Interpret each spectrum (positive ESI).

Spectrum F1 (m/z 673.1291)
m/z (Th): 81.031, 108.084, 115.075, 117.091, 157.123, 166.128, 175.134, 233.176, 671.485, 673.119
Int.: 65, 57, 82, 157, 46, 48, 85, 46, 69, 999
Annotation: Small ions: 117.091 C6H13O2+. RT = 534 s

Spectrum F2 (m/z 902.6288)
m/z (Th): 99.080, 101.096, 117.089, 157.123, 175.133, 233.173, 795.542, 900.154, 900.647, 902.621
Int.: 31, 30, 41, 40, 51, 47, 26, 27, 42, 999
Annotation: Small ions: 101.096 C6H13O+. RT = 535 s

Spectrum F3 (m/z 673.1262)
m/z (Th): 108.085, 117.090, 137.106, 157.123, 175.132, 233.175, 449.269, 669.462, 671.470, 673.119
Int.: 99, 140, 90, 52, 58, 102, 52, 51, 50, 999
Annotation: Small ions: 157.123 C9H17O2+, 137.106 C8H13N2+. RT = 536 s

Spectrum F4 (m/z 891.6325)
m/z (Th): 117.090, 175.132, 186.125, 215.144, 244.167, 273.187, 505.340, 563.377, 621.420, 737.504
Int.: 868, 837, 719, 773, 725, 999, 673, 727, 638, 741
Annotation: Unassigned. RT = 536 s

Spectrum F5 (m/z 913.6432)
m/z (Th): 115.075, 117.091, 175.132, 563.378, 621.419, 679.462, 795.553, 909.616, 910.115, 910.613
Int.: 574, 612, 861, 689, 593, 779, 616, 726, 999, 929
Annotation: Small ions: 117.091 C6H13O2+, 115.075 C6H11O2+. RT = 536 s

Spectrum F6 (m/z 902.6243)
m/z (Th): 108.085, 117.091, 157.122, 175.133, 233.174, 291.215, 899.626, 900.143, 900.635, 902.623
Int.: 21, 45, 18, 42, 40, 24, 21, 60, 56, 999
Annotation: Small ions: 157.122 C9H17O2+, 117.091 C6H13O2+. RT = 536 s

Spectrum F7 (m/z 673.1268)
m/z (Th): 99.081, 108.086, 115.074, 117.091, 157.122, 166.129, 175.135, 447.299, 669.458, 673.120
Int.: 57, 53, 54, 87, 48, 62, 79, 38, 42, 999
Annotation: Small ions: 157.122 C9H17O2+, 117.091 C6H13O2+, 99.081 C6H11O+. RT = 537 s

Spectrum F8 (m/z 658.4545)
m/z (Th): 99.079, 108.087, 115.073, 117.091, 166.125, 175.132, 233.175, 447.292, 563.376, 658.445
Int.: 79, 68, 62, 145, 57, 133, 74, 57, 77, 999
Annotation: Unknown. RT = 537 s

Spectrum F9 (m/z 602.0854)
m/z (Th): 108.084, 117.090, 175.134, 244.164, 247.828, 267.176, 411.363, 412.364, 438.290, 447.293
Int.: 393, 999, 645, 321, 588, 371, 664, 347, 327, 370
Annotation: No confident match or formula. RT = 537 s

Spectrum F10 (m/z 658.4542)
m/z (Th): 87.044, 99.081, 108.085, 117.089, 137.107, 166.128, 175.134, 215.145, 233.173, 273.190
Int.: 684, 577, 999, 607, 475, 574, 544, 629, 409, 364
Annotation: Small ions: 137.107 C8H13N2+, 99.081 C6H11O+, 87.044 C4H7O2+. RT = 537 s

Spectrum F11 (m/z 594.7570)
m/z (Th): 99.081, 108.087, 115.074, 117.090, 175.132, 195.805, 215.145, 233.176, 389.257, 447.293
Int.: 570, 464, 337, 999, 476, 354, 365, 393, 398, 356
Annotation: Small ions: 99.081 C6H11O+. RT = 538 s

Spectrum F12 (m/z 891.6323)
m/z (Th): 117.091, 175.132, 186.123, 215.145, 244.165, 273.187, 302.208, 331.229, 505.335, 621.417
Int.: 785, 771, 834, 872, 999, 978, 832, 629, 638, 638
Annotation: No confident match or formula. RT = 538 s

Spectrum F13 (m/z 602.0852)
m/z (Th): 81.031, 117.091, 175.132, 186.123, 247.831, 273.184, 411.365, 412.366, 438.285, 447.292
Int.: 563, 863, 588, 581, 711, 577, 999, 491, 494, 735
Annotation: Small ions: 117.091 C6H13O2+. RT = 538 s

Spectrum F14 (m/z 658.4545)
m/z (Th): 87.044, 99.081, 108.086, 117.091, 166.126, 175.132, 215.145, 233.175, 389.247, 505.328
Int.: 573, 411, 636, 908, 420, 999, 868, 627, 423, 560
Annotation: Small ions: 117.091 C6H13O2+, 99.081 C6H11O+, 87.044 C4H7O2+. RT = 538 s

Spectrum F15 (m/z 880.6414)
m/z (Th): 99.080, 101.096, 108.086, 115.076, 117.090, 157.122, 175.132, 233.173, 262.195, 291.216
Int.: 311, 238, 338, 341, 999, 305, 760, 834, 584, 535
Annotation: Small ions: 115.076 C6H11O2+, 101.096 C6H13O+. RT = 538 s

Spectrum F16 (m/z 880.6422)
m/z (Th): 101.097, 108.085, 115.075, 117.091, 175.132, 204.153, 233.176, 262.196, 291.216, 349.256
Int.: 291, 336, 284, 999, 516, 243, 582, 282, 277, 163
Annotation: Small ions: 101.097 C6H13O+. RT = 539 s

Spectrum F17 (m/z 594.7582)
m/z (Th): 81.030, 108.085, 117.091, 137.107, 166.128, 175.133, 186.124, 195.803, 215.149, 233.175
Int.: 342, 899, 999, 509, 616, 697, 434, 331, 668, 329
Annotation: Small ions: 137.107 C8H13N2+, 117.091 C6H13O2+. RT = 540 s

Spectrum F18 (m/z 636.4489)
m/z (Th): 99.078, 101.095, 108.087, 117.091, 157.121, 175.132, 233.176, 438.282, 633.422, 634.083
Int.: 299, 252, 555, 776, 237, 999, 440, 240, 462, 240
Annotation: Small ions: 117.091 C6H13O2+. RT = 541 s

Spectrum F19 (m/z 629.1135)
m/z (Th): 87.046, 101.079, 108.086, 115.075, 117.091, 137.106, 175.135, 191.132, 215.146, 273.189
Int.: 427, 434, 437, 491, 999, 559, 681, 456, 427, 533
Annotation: Small ions: 117.091 C6H13O2+. RT = 542 s

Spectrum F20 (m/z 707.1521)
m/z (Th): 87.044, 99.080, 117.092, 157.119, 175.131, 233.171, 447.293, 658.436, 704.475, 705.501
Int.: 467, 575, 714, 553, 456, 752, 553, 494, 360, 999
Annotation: Small ions: 99.080 C6H11O+, 87.044 C4H7O2+. RT = 543 s

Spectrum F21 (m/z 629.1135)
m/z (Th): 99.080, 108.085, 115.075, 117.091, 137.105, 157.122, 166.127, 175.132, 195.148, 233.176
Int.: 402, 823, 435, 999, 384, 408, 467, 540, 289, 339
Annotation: Small ions: 157.122 C9H17O2+, 117.091 C6H13O2+, 115.075 C6H11O2+. RT = 543 s

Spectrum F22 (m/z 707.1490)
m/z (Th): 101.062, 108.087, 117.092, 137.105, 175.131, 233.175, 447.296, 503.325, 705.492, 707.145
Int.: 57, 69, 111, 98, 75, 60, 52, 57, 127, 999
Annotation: Small ions: 117.092 C6H13O2+. RT = 543 s

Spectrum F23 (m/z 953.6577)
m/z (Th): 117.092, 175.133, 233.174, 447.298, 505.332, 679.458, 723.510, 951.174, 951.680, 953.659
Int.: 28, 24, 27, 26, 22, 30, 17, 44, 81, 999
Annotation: Unassigned. RT = 544 s

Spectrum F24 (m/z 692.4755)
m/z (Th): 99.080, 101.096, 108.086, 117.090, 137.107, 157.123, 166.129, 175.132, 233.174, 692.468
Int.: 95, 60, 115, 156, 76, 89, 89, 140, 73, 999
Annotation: Small ions: 137.107 C8H13N2+, 101.096 C6H13O+. RT = 545 s

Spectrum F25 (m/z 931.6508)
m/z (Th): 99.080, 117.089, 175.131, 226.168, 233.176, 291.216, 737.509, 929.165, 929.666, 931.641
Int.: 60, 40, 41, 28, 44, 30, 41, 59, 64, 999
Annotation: Small ions: 99.080 C6H11O+. RT = 545 s

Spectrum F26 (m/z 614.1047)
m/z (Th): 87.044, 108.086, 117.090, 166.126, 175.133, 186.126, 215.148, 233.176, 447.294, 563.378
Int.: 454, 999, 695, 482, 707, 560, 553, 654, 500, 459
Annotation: Small ions: 87.044 C4H7O2+. RT = 547 s

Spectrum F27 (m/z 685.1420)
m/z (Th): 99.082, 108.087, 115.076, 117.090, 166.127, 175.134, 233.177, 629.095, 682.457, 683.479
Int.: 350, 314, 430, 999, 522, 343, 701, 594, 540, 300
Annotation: Small ions: 115.076 C6H11O2+. RT = 547 s

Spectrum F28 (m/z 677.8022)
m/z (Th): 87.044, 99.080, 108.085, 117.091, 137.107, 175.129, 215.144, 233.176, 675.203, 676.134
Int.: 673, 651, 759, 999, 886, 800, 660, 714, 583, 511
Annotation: Small ions: 137.107 C8H13N2+, 117.091 C6H13O2+, 99.080 C6H11O+, 87.044 C4H7O2+. RT = 548 s

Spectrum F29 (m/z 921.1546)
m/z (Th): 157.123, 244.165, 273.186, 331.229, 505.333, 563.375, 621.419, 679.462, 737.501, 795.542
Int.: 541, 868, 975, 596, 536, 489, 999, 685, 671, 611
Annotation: No annotation. RT = 548 s

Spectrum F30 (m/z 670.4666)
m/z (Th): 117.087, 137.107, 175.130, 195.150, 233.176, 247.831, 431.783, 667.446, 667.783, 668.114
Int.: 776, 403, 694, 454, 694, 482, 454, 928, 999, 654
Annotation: Small ions: 137.107 C8H13N2+. RT = 549 s

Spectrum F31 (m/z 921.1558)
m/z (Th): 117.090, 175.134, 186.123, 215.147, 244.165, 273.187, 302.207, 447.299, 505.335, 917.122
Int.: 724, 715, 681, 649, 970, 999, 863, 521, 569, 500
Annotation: Unassigned. RT = 550 s

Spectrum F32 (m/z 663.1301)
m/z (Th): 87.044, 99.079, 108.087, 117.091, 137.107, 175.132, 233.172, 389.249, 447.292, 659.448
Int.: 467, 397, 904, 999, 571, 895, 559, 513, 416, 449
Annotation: Small ions: 137.107 C8H13N2+, 87.044 C4H7O2+. RT = 550 s

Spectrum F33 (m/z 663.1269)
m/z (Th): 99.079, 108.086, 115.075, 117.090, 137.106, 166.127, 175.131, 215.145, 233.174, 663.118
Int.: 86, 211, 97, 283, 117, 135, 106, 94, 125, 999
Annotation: Small ions: 137.106 C8H13N2+. RT = 551 s

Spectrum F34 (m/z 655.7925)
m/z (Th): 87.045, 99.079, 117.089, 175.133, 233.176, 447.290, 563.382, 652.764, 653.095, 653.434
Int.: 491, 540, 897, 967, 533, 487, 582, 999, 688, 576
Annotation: Unknown. RT = 551 s
